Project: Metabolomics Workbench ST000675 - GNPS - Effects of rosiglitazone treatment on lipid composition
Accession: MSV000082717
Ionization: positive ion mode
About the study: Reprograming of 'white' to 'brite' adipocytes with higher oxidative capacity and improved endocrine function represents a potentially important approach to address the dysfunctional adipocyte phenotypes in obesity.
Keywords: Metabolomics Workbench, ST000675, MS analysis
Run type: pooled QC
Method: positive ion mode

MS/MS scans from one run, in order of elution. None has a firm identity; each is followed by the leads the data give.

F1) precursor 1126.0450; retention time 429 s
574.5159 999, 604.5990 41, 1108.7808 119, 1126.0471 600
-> Ion formula probably C70H138N2NaO6+. Another ion of the same compound would help confirm this. Some main peaks are unassigned, so the spectrum may be mixed.

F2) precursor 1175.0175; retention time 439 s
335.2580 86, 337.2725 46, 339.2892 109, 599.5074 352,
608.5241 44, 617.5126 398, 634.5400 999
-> The ion is C72H136NO10+. Another ion of the same compound would help confirm this. Some main peaks are unassigned, so the spectrum may be mixed.

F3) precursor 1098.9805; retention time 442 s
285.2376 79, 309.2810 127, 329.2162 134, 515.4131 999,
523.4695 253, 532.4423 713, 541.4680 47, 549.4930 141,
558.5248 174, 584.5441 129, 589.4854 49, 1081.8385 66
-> Ion formula probably C66H132NO10+. Another ion of the same compound would help confirm this.

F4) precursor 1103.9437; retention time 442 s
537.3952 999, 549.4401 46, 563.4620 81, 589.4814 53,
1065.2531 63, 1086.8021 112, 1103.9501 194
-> The ion is C66H128NaO10+. Another ion of the same compound would help confirm this.

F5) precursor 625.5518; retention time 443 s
59.0639 397, 327.2558 124, 328.2562 110, 353.2689 870 [C21H37O4+],
354.2722 999, 379.2883 91, 380.2892 115, 381.3010 136 [C23H41O4+],
382.3052 160, 408.3169 101, 436.3520 88, 464.3824 87,
492.4103 56, 519.4399 55, 520.4451 439, 548.4764 522,
590.5157 75 [C37H68NO4+ loss of H2O + NH3], 608.5010 73
-> The ion is C37H73N2O5+. Another ion of the same compound would help confirm this.

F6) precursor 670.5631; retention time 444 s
311.2622 56, 313.2761 70 [C19H37O3+], 379.2842 66, 381.2996 193 [C23H41O4+],
397.2953 112 [C23H41O5+], 399.3034 44, 425.3328 42, 523.4724 112 [C33H63O4+],
549.4860 999 [C35H65O4+], 670.5592 794 [C39H76NO7+ (precursor)]
-> Ion formula probably C39H76NO7+.

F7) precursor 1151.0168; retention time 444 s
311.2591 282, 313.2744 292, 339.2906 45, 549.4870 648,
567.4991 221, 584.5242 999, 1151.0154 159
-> The ion is C70H136NO10+. Another ion of the same compound would help confirm this. Some main peaks are unassigned, so the spectrum may be mixed.

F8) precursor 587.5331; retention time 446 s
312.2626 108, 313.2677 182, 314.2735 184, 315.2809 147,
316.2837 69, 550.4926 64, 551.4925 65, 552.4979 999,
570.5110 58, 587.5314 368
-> Candidate ion formulas, none certain: C34H71N2O5+ (71% of fragment height). Neutral losses: H2O + NH3 to 552.4979.

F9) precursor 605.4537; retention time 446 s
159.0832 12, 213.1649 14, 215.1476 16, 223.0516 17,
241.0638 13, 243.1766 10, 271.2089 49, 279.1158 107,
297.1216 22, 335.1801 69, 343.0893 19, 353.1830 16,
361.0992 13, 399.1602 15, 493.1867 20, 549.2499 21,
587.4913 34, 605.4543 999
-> Ion formula probably C35H66KO5+. Another ion of the same compound would help confirm this.

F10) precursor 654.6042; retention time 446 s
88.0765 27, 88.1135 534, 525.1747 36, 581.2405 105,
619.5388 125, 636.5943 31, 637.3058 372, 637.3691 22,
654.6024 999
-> Ion formula probably C40H80NO5+. A better scan would help confirm this.

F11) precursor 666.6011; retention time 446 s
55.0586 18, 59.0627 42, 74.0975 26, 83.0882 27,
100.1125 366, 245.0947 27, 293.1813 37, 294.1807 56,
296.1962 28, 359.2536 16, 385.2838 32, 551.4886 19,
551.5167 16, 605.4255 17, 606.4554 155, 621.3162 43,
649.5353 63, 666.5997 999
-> Fragments with one fitting formula: 100.1125 C6H14N+, 74.0975 C4H12N+.

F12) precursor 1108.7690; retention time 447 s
264.2681 62 [C18H34N+], 586.5969 96, 604.6024 668, 622.6094 123 [C40H80NO3+],
766.6514 69 [C46H88NO7+], 928.7045 158 [C52H98NO12+], 946.7236 69 [C52H100NO13+], 1090.7567 683 [C58H108NO17+ loss of H2O],
1108.7678 999 [C58H110NO18+ (precursor)]
-> Likely formula C58H109NO18 ([M+H]+, ion C58H110NO18+). Class: Sphingolipids.
Chance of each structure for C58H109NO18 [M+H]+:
CCCCCCCCCCCCCC=CC(O)C(COC1OC(COC2OC(CO)C(OC3OC(CO)C(O)C(O)C3O)C(O)C2O)C(O)C(O)C1O)NC(=O)CCCCCCCCCCCCCCCCCCCCC, p=14%
CCCCCCCCCCCCCC=CC(O)C(COC1OC(CO)C(OC2OC(CO)C(OC3OC(CO)C(O)C(O)C3O)C(O)C2O)C(O)C1O)NC(=O)CCCCCCCCCCCCCCCCCCCCC, p=9%
CCCCCCCCCCCCCCCCCCCCCCCCCCCCCCCCCC=CC(O)C(COC1OC(CO)C(OC2OC(CO)C(OC3OC(CO)C(O)C(O)C3O)C(O)C2O)C(O)C1O)NC(C)=O, p=5%
iGb3Cer d18:1/22:0, CCCCCCCCCCCCCC=CC(O)C(COC1OC(CO)C(OC2OC(CO)C(O)C(OC3OC(CO)C(O)C(O)C3O)C2O)C(O)C1O)NC(=O)CCCCCCCCCCCCCCCCCCCCC, p=4%
none of these, p=68%

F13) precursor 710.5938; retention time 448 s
389.3052 20 [C25H41O3+], 409.3000 20, 411.3119 94 [C24H43O5+], 437.3243 220 [C26H45O5+],
439.3435 94 [C26H47O5+], 465.3590 130 [C28H49O5+], 467.3779 104, 493.3884 162 [C30H53O5+],
496.2675 16, 521.4603 301 [C33H61O4+], 549.4919 104 [C35H65O4+], 552.3309 18,
553.3464 24, 609.3917 31, 665.4647 81, 669.2317 31,
693.5545 37, 710.5904 999 [C42H80NO7+ (precursor)]
-> Ion formula probably C42H80NO7+.

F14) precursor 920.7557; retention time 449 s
507.3814 32, 573.4927 36 [C37H65O4+], 575.5055 88 [C37H67O4+], 589.4805 94 [C37H65O5+],
591.4983 122 [C37H67O5+], 605.4783 163 [C37H65O6+], 629.4806 304, 647.4931 34 [C39H67O7+],
761.5905 31 [C46H81O8+], 767.6127 45, 785.6262 59, 803.6361 37 [C49H87O8+],
849.6932 38 [C55H93O6+ loss of H9NO3], 851.7144 102, 867.7058 159 [C55H95O7+ loss of 2 H2O + NH3], 885.7164 387 [C55H97O8+ loss of H2O + NH3],
903.7161 50, 920.7540 999 [C55H102NO9+ (precursor)]
-> Ion formula probably C55H102NO9+.

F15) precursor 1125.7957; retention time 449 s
586.5797 46, 604.6033 416, 622.6136 143 [C40H80NO3+], 928.7131 105 [C52H98NO12+],
946.7200 41 [C52H100NO13+], 1090.7635 552 [C58H108NO17+ loss of H2O + NH3], 1108.7722 999 [C58H110NO18+ loss of NH3], 1125.8031 84 [C58H113N2O18+ (precursor)]
-> Likely formula C58H109NO18 ([M+NH4]+, ion C58H113N2O18+). Class: Sphingolipids.
Chance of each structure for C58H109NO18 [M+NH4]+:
CCCCCCCCCCCCCC=CC(O)C(COC1OC(CO)C(OC2OC(CO)C(OC3OC(CO)C(O)C(O)C3O)C(O)C2O)C(O)C1O)NC(=O)CCCCCCCCCCCCCCCCCCCCC, p=7%
iGb3Cer d18:0/22:1, CCCCCCCCC=CCCCCCCCCCCCC(=O)NC(COC1OC(CO)C(OC2OC(CO)C(O)C(OC3OC(CO)C(O)C(O)C3O)C2O)C(O)C1O)C(O)CCCCCCCCCCCCCCC, p=6%
CCCCCCCCCCCCCC=CC(O)C(COC1OC(COC2OC(CO)C(OC3OC(CO)C(O)C(O)C3O)C(O)C2O)C(O)C(O)C1O)NC(=O)CCCCCCCCCCCCCCCCCCCCC, p=3%
none of these, p=84%

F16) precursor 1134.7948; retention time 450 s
600.6036 47, 630.6191 689 [C42H80NO2+], 630.6631 40, 648.6330 195 [C42H82NO3+],
810.7025 54, 954.7237 170 [C54H100NO12+], 972.7045 33 [C53H98NO14+], 1116.7843 788 [C60H110NO17+ loss of H2O],
1134.7845 999 [C60H112NO18+ (precursor)]
-> Likely formula C60H111NO18 ([M+H]+, ion C60H112NO18+). Class: Sphingolipids.
Chance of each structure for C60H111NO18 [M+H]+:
CCCCCCCCCC=CCCC=CC(O)C(COC1OC(CO)C(OC2OC(CO)C(OC3OC(CO)C(O)C(O)C3O)C(O)C2O)C(O)C1O)NC(=O)CCCCCCCCCCCCCCCCCCCCCCC, p=13%
CCCCCCCCCCCCCCCCCCCCCCCCCCCCCC=CCCC=CC(O)C(COC1OC(CO)C(OC2OC(CO)C(OC3OC(CO)C(O)C(O)C3O)C(O)C2O)C(O)C1O)NC(=O)CCC, p=9%
CCCC=CCCC=CC(O)C(COC1OC(CO)C(OC2OC(CO)C(OC3OC(CO)C(O)C(O)C3O)C(O)C2O)C(O)C1O)NC(=O)CCCCCCCCCCCCCCCCCCCCCCCCCCCCC, p=5%
iGb3Cer d18:1/24:1, CCCCCCCCC=CCCCCCCCCCCCCCC(=O)NC(COC1OC(CO)C(OC2OC(CO)C(O)C(OC3OC(CO)C(O)C(O)C3O)C2O)C(O)C1O)C(O)C=CCCCCCCCCCCCCC, p=4%
CCCCCCCCCCCCCCCCCCCCCCCCCCCCC=CCCC=CC(O)C(COC1OC(CO)C(OC2OC(CO)C(OC3OC(CO)C(O)C(O)C3O)C(O)C2O)C(O)C1O)NC(=O)CCCC, p=4%
none of these, p=65%

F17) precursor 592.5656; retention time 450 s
250.2545 52 [C17H32N+], 262.2541 631 [C18H32N+], 280.2646 83 [C18H34NO+], 337.2740 64 [C21H37O3+],
556.5460 113 [C38H70NO+ loss of 2 H2O], 574.5564 999 [C38H72NO2+ loss of H2O], 592.5682 231 [C38H74NO3+ (precursor)]
-> Tentatively the lipid Cer 38:2;O2 (C38H73NO3, [M+H]+).

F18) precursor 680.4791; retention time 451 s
439.2048 96 [C26H32O4P+], 495.2657 263 [C30H40O4P+], 551.3284 360 [C34H48O4P+], 607.3911 529 [C38H56O4P+ loss of C4H11N],
663.4523 999 [C42H64O4P+ loss of NH3], 680.4807 122 [C42H67NO4P+ (precursor)]
-> Likely Tris(2,4-di-tert-butylphenyl)phosphate, CC(C)(C)c1ccc(OP(=O)(Oc2ccc(C(C)(C)C)cc2C(C)(C)C)Oc2ccc(C(C)(C)C)cc2C(C)(C)C)c(C(C)(C)C)c1 (C42H63O4P, [M+NH4]+). Class: Organic phosphoric acids and derivatives.
Chance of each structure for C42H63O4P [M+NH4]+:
Tris(2,4-di-tert-butylphenyl)phosphate, CC(C)(C)c1ccc(OP(=O)(Oc2ccc(C(C)(C)C)cc2C(C)(C)C)Oc2ccc(C(C)(C)C)cc2C(C)(C)C)c(C(C)(C)C)c1, p=73%
tris(3,5-ditert-butylphenyl) phosphate, CC(C)(C)c1cc(OP(=O)(Oc2cc(C(C)(C)C)cc(C(C)(C)C)c2)Oc2cc(C(C)(C)C)cc(C(C)(C)C)c2)cc(C(C)(C)C)c1, p=4%
none of these, p=23%

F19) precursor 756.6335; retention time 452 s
171.1040 49, 227.1276 215 [C12H19O4+], 337.2709 69, 363.2901 74 [C23H39O3+],
364.2617 46, 364.2906 116, 365.2876 56 [C19H41O6+], 393.2954 57,
483.3681 999 [C28H51O6+], 511.3992 55 [C30H55O6+], 551.5033 370 [C35H67O4+], 615.5717 172 [C41H75O3+],
700.5229 129, 721.5969 730 [C44H81O7+ loss of H2O + NH3], 739.6204 80
-> Likely formula C44H82O8 ([M+NH4]+, ion C44H86NO8+). Class: Glycerolipids.

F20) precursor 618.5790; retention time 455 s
236.2376 194 [C16H30N+], 262.2542 138 [C18H32N+], 264.2686 135 [C18H34N+], 360.2583 85,
361.2702 85, 570.5640 44 [C39H72NO+ loss of CH4O2], 582.5607 132 [C40H72NO+ loss of 2 H2O], 600.5676 999 [C40H74NO2+ loss of H2O],
618.5790 238 [C40H76NO3+ (precursor)]
-> Tentatively the lipid Cer 40:3;O2 (C40H75NO3, [M+H]+).

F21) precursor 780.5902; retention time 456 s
389.3047 423 [C25H41O3+], 392.2929 168, 507.3674 27, 512.3170 34 [C27H47NO6P+],
639.5690 133 [C43H75O3+], 780.5900 999 [C45H83NO7P+ (precursor)]
-> Tentatively the lipid PE O-40:5 (C45H82NO7P, [M+H]+).

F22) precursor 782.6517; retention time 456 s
227.1285 205 [C12H19O4+], 390.3072 123, 391.3107 83, 392.2931 68,
393.2966 62, 481.3598 40, 483.3699 474 [C28H51O6+], 491.3743 256,
509.3840 999 [C30H53O6+], 551.5067 50 [C35H67O4+], 577.5180 547 [C37H69O4+], 641.5848 906 [C43H77O3+],
747.6121 705 [C46H83O7+ loss of H2O + NH3], 764.6516 53, 765.6354 190
-> Ion formula probably C46H88NO8+.

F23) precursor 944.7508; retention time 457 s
293.2101 31 [C18H29O3+], 613.4935 24, 615.4992 38 [C39H67O5+], 617.5172 84 [C39H69O5+],
627.4695 43, 629.4713 42, 631.4944 111 [C39H67O6+], 643.4557 21 [C39H63O7+],
645.4723 133 [C39H65O7+], 671.4958 18, 813.6842 51 [C48H93O9+], 856.6340 31,
891.6937 34, 893.7303 16, 909.7160 230 [C57H97O8+ loss of H2O + NH3], 926.7477 16 [C57H100NO8+ loss of H2O],
927.7274 88 [C57H99O9+ loss of NH3], 944.7371 999
-> Ion formula probably C57H102NO9+.

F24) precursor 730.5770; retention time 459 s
294.3154 25 [C20H40N+], 307.3001 29 [C21H39O+], 339.2896 598 [C21H39O3+], 392.2924 321,
462.2981 38 [C23H45NO6P+], 589.5538 177 [C39H73O3+], 730.5735 999 [C41H81NO7P+ (precursor)]
-> Tentatively the lipid PE O-36:2 (C41H80NO7P, [M+H]+).

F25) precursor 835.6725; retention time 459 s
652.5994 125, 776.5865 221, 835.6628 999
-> Ion formula probably C47H93N2NaO6P+.
